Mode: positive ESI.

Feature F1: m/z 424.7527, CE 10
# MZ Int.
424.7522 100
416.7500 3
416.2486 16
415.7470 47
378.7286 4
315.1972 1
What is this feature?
Reads as inorganic or metal-containing ion.

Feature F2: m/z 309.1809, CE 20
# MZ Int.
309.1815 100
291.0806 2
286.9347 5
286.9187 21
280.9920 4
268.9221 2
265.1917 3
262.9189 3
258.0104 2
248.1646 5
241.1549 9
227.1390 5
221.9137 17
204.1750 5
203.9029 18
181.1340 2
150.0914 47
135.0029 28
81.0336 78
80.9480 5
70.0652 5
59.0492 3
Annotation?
Best ion formula, uncertain: C16H25N2O4+.
Annotated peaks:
  70.0652 = C4H8N+
  81.0336 = C5H5O+
  150.0914 = C9H12NO+
  204.1750 = C14H22N+
  227.1390 = C11H19N2O3+ (C5H6O lost)
  241.1549 = C12H21N2O3+ (C4H4O lost)
  248.1646 = C15H22NO2+ (CH3NO2 lost)
  309.1815 = C16H25N2O4+ precursor

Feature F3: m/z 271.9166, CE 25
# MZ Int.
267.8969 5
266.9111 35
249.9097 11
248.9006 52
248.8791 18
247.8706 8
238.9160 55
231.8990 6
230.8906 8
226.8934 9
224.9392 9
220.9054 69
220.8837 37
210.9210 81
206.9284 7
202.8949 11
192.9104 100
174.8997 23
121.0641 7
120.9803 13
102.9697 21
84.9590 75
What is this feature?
Reads as inorganic or metal-containing ion.

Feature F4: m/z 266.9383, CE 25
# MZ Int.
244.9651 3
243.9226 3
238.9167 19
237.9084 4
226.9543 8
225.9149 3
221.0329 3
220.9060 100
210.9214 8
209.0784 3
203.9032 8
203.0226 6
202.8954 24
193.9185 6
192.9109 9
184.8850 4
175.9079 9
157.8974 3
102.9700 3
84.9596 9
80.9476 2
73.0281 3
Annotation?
Reads as inorganic or metal-containing ion.

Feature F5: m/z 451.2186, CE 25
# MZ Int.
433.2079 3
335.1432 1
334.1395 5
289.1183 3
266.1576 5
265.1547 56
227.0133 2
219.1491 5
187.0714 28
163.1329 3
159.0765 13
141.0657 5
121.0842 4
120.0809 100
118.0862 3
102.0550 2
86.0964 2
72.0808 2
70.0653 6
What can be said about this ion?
Ion C21H31N4O7+, likely [M+H]+ of C21H30N4O7; structure open. Likely class: Polypeptides. This scan alone may not settle the call.
Structure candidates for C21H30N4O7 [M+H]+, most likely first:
  16% CC(N)C(=O)NC(CC(=O)O)C(=O)NC(Cc1ccccc1)C(=O)NC(C(=O)O)C(C)C (in silico)
  84% not listed
Annotated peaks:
  70.0653 = C4H8N+
  120.0809 = C8H10N+
  141.0657 = C6H9N2O2+
  159.0765 = C6H11N2O3+
  187.0714 = C7H11N2O4+
  219.1491 = C13H19N2O+
  265.1547 = C14H21N2O3+
  334.1395 = C16H20N3O5+

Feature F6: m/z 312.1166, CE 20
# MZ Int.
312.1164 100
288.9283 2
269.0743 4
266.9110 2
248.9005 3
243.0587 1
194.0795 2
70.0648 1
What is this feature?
Tentatively 6-piperazin-1-ylbenzo[b][1,4]benzothiazepin-2-ol, Oc1ccc2c(c1)Sc1ccccc1C(N1CCNCC1)=N2 or a related isomer (C17H17N3OS, [M+H]+).

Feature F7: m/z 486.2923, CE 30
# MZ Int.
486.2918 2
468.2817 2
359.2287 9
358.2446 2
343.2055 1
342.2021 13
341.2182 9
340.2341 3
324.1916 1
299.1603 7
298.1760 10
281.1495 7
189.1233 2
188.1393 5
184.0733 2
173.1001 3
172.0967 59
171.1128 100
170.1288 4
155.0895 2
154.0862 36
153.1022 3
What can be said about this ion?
Best ion formula, uncertain: C22H40N5O7+.
Annotated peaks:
  154.0862 = C8H12NO2+
  171.1128 = C8H15N2O2+
  172.0967 = C8H14NO3+
  188.1393 = C8H18N3O2+
  281.1495 = C14H21N2O4+
  298.1760 = C14H24N3O4+
  299.1603 = C14H23N2O5+
  341.2182 = C16H29N4O4+
  342.2021 = C16H28N3O5+
  359.2287 = C16H31N4O5+
  486.2918 = C22H40N5O7+ precursor

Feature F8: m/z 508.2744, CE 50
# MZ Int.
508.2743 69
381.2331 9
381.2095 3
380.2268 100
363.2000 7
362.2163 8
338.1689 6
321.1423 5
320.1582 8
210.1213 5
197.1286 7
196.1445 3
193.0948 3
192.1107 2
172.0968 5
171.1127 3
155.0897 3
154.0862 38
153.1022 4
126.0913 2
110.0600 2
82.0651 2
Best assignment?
Best ion formula, uncertain: C22H39N5NaO7+. Another ion of the same compound would help confirm this.
Annotated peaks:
  153.1022 = C8H13N2O+
  154.0862 = C8H12NO2+
  172.0968 = C8H14NO3+
  197.1286 = C10H17N2O2+
  210.1213 = C8H17N3NaO2+
  320.1582 = C14H23N3NaO4+
  321.1423 = C14H22N2NaO5+
  338.1689 = C14H25N3NaO5+
  362.2163 = C16H29N5NaO3+
  363.2000 = C16H28N4NaO4+
  380.2268 = C16H31N5NaO4+
  508.2743 = C22H39N5NaO7+ precursor

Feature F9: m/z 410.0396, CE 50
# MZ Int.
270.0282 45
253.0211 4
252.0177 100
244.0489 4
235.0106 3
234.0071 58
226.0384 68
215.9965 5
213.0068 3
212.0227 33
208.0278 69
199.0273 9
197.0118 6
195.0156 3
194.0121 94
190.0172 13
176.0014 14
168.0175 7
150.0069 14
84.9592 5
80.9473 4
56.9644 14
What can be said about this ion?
Reads as calcium adduct ion (CaC15H16NO10+).

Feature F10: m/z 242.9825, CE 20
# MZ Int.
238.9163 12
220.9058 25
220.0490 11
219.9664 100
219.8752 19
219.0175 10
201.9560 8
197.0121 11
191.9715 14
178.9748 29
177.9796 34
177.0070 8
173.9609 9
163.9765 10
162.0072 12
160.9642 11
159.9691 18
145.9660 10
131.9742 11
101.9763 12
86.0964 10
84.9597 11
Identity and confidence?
Reads as inorganic or metal-containing ion.

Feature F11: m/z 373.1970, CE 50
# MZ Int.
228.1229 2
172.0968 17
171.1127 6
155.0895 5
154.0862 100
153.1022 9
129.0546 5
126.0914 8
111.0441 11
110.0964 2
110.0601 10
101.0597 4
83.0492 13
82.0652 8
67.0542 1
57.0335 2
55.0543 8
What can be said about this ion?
Ion C17H29N2O7+, likely [M+H]+ of C17H28N2O7; structure open. This scan alone may not settle the call.
Annotated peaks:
  55.0543 = C4H7+
  82.0652 = C5H8N+
  83.0492 = C5H7O+
  110.0601 = C6H8NO+
  111.0441 = C6H7O2+
  126.0914 = C7H12NO+
  129.0546 = C6H9O3+
  153.1022 = C8H13N2O+
  154.0862 = C8H12NO2+
  171.1127 = C8H15N2O2+
  172.0968 = C8H14NO3+

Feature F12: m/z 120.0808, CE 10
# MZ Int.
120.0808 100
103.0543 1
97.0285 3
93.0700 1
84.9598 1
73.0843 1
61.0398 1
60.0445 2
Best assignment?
Best ion formula, uncertain: C8H10N+. This spectrum alone may not be enough to confirm it.

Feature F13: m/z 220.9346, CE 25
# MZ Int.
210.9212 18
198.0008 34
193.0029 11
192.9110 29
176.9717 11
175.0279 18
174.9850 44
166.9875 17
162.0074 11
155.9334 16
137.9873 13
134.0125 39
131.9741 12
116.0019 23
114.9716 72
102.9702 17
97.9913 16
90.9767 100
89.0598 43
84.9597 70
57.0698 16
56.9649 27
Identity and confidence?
Reads as inorganic or metal-containing ion.

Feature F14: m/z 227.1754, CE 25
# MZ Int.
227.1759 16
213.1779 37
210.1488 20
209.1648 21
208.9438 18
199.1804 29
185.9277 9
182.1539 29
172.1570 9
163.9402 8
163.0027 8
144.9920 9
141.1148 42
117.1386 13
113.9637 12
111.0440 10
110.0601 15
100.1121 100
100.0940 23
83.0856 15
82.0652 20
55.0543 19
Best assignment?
[M+H]+ of C12H22N2O2; best candidate, uncertain: 1,8-diazacyclotetradecane-2,7-dione, O=C1CCCCC(=O)NCCCCCCN1.
Structure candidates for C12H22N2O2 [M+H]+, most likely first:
  54% 1,8-diazacyclotetradecane-2,7-dione, O=C1CCCCC(=O)NCCCCCCN1
  46% not listed
Annotated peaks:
  55.0543 = C4H7+
  82.0652 = C5H8N+
  83.0856 = C6H11+
  100.1121 = C6H14N+
  110.0601 = C6H8NO+
  111.0440 = C6H7O2+
  117.1386 = C6H17N2+
  182.1539 = C11H20NO+ (CH3NO lost)
  199.1804 = C11H23N2O+ (CO lost)
  209.1648 = C12H21N2O+ (H2O lost)
  210.1488 = C12H20NO2+ (NH3 lost)
  227.1759 = C12H23N2O2+ precursor

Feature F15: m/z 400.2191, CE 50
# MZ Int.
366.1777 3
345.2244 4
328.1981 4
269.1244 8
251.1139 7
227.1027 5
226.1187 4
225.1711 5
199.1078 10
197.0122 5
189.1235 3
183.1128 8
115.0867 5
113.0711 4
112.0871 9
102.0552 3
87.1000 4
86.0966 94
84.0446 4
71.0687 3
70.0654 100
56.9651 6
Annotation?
Best ion formula, uncertain: C17H30N5O6+. This spectrum alone may not be enough to confirm it.
Annotated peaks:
  70.0654 = C4H8N+
  84.0446 = C4H6NO+
  86.0966 = C5H12N+
  112.0871 = C5H10N3+
  113.0711 = C5H9N2O+
  115.0867 = C5H11N2O+
  183.1128 = C9H15N2O2+
  199.1078 = C9H15N2O3+
  225.1711 = C11H21N4O+
  227.1027 = C10H15N2O4+
  251.1139 = C11H15N4O3+
  269.1244 = C11H17N4O4+

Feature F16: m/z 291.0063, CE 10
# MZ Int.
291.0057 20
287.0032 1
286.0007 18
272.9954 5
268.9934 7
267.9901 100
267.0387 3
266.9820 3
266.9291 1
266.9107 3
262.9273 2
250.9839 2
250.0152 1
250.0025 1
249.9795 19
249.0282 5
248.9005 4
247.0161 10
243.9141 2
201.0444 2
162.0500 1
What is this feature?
Reads as inorganic or metal-containing ion. This scan alone may not settle the call.

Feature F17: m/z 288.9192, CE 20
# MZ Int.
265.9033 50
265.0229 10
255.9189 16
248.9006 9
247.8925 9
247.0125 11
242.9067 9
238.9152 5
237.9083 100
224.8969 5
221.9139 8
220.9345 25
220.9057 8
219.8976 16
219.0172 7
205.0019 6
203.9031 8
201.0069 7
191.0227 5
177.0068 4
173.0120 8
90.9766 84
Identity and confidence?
Reads as inorganic or metal-containing ion.

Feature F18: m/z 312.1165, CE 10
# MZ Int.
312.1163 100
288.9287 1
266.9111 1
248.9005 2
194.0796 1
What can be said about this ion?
Best ion formula, uncertain: C17H18N3OS+. This scan alone may not settle the call.

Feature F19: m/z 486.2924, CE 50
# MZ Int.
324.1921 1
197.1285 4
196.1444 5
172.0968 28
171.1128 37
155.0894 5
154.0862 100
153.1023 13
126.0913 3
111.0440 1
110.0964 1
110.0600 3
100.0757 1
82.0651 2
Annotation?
Best ion formula, uncertain: C22H40N5O7+. This scan alone may not settle the call.
Annotated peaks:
  153.1023 = C8H13N2O+
  154.0862 = C8H12NO2+
  171.1128 = C8H15N2O2+
  172.0968 = C8H14NO3+
  196.1444 = C10H18N3O+
  197.1285 = C10H17N2O2+

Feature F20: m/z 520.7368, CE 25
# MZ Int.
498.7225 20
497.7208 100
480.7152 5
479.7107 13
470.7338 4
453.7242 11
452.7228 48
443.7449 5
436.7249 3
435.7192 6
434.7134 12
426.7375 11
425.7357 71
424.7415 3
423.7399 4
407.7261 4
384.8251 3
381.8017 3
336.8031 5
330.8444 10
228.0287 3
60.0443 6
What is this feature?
Reads as inorganic or metal-containing ion.

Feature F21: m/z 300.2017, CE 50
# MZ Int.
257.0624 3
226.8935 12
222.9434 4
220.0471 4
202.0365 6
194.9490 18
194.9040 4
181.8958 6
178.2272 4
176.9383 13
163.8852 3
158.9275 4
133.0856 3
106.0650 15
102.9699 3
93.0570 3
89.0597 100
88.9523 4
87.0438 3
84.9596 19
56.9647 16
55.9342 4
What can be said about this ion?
[M+NH4]+ of C12H26O7; best candidate, uncertain: Hexaethylene glycol, OCCOCCOCCOCCOCCOCCO.
Structure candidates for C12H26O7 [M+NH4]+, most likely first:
  62% Hexaethylene glycol, OCCOCCOCCOCCOCCOCCO
  38% not listed
Annotated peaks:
  89.0597 = C4H9O2+

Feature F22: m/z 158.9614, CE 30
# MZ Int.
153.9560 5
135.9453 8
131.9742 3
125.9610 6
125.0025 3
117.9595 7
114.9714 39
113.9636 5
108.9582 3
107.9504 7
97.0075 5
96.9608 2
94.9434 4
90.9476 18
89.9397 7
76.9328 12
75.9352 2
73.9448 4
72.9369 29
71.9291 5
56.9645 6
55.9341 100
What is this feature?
Reads as inorganic or metal-containing ion.

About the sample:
Species named by the depositors: Homo sapiens
Study: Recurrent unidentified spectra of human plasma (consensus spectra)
